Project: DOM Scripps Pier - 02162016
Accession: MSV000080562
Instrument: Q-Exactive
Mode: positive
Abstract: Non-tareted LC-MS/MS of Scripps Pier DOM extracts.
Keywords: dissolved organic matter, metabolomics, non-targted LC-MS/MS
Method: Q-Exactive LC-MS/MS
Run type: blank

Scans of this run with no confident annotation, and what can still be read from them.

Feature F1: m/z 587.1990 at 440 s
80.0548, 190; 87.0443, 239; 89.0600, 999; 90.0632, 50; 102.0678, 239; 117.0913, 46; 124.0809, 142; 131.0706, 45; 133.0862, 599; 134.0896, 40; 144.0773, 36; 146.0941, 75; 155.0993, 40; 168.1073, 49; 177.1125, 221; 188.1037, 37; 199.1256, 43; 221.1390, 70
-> Low-mass fragments fit 133.0862 C6H13O3+, 89.0600 C4H9O2+, 87.0443 C4H7O2+. Possible markers: 133.0862 (polyethylene glycol unit), 89.0600 (polyethylene glycol unit). No confident formula. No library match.

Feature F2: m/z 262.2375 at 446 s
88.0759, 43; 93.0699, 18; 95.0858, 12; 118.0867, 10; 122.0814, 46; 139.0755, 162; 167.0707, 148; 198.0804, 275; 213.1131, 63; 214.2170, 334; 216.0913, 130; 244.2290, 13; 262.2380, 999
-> Tentative composition C14H32NO3+.

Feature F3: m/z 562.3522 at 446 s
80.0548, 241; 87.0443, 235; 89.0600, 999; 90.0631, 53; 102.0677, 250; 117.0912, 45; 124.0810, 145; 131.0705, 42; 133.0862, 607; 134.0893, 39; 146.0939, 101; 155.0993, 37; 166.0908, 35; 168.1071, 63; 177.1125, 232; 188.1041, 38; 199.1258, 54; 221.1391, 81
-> Tentative composition C28H53NO8P+. The call may need more than this one scan. (p = 0.57).
Peak assignments: 87.0443 C4H7O2+; 117.0912 C6H13O2+; 131.0705 C6H11O3+
